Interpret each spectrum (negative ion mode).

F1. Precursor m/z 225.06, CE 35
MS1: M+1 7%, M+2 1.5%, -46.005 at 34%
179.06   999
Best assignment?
Ion formula probably C7H13O8-. This ion alone may not settle the call. It comes off at 6.1 min.

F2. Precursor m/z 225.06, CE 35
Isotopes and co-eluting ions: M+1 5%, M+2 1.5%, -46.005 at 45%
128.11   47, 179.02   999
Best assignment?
Ion formula probably C7H13O8-. A better scan would help confirm this. (p = 0.88). It comes off at 7.3 min.

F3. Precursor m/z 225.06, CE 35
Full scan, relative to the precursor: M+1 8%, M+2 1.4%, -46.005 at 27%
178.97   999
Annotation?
Ion formula probably C7H13O8-. This ion alone may not settle the call. It comes off at 6.1 min.

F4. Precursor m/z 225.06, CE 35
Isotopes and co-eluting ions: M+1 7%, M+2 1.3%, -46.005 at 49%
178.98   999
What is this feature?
Ion formula probably C7H13O8-. This ion alone may not settle the call. It comes off at 6.2 min.

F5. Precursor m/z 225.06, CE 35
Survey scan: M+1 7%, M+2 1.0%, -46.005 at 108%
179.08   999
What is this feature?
Ion formula probably C7H13O8-. This ion alone may not settle the call. It comes off at 6.9 min.

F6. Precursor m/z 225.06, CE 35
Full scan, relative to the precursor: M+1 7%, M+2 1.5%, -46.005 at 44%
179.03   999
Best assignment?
Ion formula probably C7H13O8-. A better scan would help confirm this. It comes off at 6.5 min.

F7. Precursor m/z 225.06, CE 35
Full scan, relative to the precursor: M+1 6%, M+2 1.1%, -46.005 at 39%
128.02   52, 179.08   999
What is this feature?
Ion formula probably C7H13O8-. A better scan would help confirm this. It comes off at 7.3 min.

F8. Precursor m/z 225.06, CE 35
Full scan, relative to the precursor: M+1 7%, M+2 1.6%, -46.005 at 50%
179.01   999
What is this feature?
Ion formula probably C7H13O8-. This ion alone may not settle the call. It comes off at 6.2 min.

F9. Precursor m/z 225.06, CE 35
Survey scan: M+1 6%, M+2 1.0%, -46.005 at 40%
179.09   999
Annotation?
Ion formula probably C7H13O8-. A better scan would help confirm this. It comes off at 7.2 min.

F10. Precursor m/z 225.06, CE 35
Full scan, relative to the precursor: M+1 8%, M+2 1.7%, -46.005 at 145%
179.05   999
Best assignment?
Ion formula probably C7H13O8-. This ion alone may not settle the call. (p = 0.77). It comes off at 7.0 min.

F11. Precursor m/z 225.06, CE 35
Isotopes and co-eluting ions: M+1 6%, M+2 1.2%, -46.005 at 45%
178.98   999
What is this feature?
Ion formula probably C7H13O8-. This ion alone may not settle the call. It comes off at 7.1 min.

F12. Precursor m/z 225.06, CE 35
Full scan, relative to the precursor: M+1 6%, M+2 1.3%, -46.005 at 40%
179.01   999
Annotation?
Ion formula probably C7H13O8-. A better scan would help confirm this. It comes off at 7.4 min.

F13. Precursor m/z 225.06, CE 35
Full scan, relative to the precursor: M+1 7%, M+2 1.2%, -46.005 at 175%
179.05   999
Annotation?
Ion formula probably C7H13O8-. This ion alone may not settle the call. It comes off at 7.0 min.

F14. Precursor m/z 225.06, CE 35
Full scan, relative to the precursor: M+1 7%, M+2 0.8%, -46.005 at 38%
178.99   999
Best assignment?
Ion formula probably C7H13O8-. A better scan would help confirm this. It comes off at 7.2 min.

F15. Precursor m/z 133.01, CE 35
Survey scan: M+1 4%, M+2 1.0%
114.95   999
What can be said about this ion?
Ion formula probably C4H5O5-. A better scan would help confirm this. It comes off at 7.1 min.

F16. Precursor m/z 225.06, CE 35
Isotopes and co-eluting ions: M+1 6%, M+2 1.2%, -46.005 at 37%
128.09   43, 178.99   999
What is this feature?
Ion formula probably C7H13O8-. A better scan would help confirm this. It comes off at 7.3 min.

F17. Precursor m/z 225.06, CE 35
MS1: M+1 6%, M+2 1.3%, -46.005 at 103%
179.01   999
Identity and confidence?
Ion formula probably C7H13O8-. This ion alone may not settle the call. It comes off at 7.0 min.

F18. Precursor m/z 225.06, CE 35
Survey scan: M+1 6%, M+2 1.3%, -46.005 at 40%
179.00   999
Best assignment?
Ion formula probably C7H13O8-. A better scan would help confirm this. It comes off at 7.2 min.

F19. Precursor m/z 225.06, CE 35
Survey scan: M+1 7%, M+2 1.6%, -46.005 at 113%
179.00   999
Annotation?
Ion formula probably C7H13O8-. It comes off at 6.9 min.

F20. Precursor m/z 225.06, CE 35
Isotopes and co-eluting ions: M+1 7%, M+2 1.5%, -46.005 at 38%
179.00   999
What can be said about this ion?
Ion formula probably C7H13O8-. A better scan would help confirm this. It comes off at 7.2 min.

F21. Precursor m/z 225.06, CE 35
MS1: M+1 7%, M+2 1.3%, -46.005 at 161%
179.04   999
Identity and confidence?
Ion formula probably C7H13O8-. This ion alone may not settle the call. It comes off at 6.9 min.

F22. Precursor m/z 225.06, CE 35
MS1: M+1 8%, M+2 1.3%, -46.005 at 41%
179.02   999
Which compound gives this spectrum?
Ion formula probably C7H13O8-. This ion alone may not settle the call. (p = 0.70). It comes off at 6.1 min.

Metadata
Listed for the study as a whole: Jatropha curcas, blank sample
Acquired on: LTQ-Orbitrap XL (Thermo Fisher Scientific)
Run details: tissue: fruit; organism: Jatropha curcas; isolate: KDRI2022_SE15_JC0001; dev stage: stage 1 (female flower-buds)
Dataset: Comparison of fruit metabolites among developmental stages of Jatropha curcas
